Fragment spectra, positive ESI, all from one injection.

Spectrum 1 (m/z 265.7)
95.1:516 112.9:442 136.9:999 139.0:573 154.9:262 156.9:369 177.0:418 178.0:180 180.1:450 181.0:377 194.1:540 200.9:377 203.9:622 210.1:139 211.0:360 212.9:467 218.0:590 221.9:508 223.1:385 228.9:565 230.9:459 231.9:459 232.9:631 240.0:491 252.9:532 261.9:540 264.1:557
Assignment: Likely inorganic or metal-containing ion. Confidence 0.65. RT 7.1 min.

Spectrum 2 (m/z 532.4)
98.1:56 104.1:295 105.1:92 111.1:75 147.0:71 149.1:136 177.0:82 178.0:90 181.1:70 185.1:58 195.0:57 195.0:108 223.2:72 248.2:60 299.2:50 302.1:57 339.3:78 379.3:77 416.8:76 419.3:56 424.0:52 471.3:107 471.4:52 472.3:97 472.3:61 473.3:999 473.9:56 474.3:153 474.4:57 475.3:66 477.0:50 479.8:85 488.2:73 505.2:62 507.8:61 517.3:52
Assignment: Tentative composition C26H56NNaO6P+. RT 7.1 min.

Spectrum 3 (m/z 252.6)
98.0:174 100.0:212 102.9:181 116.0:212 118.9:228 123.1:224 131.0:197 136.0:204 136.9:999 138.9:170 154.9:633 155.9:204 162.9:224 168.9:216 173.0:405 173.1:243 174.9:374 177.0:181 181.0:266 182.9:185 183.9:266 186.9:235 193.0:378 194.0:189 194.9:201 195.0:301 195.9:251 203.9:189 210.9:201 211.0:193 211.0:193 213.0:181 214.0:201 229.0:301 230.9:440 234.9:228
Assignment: Likely inorganic or metal-containing ion. Confidence 0.65. RT 6.9 min.

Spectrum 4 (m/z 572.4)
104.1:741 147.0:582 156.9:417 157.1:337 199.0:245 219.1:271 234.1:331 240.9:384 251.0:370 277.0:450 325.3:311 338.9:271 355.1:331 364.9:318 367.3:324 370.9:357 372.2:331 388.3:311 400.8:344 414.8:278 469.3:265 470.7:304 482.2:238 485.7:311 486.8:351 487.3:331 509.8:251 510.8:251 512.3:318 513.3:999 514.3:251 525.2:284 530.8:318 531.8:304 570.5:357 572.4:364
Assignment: Composition C28H56NNaO7P+; not identified further. Another ion of the same compound would help confirm this. RT 7.0 min.

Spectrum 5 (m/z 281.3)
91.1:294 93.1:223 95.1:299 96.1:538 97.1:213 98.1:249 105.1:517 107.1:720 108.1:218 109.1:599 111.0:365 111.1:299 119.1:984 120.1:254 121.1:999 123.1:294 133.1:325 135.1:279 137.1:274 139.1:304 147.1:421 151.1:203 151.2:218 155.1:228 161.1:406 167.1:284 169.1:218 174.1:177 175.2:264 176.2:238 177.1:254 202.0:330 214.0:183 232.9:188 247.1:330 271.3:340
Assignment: Tentative composition C18H33O2+. This scan alone may not settle the call. RT 7.8 min.

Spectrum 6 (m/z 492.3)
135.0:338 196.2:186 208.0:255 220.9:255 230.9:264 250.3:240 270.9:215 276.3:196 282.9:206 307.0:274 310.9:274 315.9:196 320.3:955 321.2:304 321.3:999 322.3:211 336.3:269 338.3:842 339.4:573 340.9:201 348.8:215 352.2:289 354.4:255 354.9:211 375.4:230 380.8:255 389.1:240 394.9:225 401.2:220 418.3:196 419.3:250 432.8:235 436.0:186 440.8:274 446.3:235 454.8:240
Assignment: Composition C25H51NO6P+; not identified further. This scan alone may not settle the call. RT 7.1 min.

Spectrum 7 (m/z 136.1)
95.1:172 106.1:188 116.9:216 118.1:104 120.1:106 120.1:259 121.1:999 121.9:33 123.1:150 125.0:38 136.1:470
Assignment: Tentative composition C9H14N+. RT 7.4 min.

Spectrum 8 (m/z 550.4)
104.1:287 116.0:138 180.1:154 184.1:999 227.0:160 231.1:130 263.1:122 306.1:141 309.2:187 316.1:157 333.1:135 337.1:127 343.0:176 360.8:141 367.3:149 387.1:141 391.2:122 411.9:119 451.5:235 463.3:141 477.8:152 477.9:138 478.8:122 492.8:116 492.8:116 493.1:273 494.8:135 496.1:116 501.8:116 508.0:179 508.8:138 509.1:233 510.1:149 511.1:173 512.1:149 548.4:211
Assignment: Composition C28H57NO7P+; not identified further. This scan alone may not settle the call. RT 7.0 min.

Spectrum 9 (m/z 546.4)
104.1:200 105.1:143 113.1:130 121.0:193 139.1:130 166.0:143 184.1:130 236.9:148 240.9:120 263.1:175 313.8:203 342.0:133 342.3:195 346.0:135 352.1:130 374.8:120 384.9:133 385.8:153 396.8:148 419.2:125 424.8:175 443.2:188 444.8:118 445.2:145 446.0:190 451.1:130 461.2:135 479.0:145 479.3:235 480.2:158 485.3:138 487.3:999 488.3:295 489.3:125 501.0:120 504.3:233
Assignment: Tentative composition C26H54NNaO7P+. This scan alone may not settle the call. RT 6.9 min.

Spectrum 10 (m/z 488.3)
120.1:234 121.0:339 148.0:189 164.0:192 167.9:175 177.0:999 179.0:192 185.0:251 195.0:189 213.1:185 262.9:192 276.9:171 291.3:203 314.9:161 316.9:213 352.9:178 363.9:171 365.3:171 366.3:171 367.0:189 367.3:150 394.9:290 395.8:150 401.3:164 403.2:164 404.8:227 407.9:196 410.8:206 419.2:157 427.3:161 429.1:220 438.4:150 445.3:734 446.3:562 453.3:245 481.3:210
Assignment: Composition C23H48NNaO6P+; not identified further. This scan alone may not settle the call. RT 7.0 min.

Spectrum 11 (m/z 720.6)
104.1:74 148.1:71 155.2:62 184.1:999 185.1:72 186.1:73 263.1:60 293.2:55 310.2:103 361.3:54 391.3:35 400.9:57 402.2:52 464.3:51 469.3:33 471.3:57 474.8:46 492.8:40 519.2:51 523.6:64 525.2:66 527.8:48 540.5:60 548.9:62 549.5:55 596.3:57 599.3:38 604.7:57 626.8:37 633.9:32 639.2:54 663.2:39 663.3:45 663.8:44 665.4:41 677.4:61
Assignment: A weak lead: PC O-32:0, C40H82NO7P, [M+H]+. Confidence 0.61. RT 7.1 min.

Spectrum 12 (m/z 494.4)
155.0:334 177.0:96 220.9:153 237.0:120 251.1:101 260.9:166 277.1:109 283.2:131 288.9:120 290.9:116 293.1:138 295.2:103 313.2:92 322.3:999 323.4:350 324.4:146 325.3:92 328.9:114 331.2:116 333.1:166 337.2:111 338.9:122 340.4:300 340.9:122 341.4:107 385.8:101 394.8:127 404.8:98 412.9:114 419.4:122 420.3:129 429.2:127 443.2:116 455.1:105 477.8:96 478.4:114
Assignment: Composition C25H53NO6P+; not identified further. This scan alone may not settle the call. RT 7.6 min.

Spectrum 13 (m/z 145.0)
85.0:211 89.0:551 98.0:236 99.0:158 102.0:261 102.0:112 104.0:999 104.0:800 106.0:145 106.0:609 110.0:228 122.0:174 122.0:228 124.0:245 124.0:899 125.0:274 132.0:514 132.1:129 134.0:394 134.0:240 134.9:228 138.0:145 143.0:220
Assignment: Likely inorganic or metal-containing ion. Confidence 0.65. RT 7.1 min.

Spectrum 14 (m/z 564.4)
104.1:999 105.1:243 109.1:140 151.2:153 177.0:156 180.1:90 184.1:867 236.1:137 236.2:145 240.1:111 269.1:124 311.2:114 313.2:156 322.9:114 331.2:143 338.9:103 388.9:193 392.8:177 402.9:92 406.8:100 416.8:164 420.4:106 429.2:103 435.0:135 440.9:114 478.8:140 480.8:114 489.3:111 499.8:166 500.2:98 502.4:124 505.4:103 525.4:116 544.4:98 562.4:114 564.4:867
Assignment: Tentative composition C30H63NO6P+. This scan alone may not settle the call. RT 8.0 min.

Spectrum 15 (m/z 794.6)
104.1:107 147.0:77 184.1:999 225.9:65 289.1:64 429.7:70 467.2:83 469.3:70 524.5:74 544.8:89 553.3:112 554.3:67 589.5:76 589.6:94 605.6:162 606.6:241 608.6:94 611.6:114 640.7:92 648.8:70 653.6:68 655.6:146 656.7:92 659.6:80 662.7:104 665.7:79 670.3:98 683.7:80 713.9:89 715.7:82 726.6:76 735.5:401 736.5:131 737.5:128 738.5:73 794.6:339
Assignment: Tentative composition C46H85NO7P+. RT 7.9 min.

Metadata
Sample origin: Homo sapiens
MS platform: maXis
Study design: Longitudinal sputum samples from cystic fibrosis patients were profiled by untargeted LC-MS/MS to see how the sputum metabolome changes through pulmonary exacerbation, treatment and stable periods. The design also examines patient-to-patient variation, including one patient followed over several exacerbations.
Run details: material: sputum; method: Bruker maXis qTOF, positive mode, LC-MS/MS; clinical group: cystic fibrosis; extract: ethyl acetate then methanol
Study: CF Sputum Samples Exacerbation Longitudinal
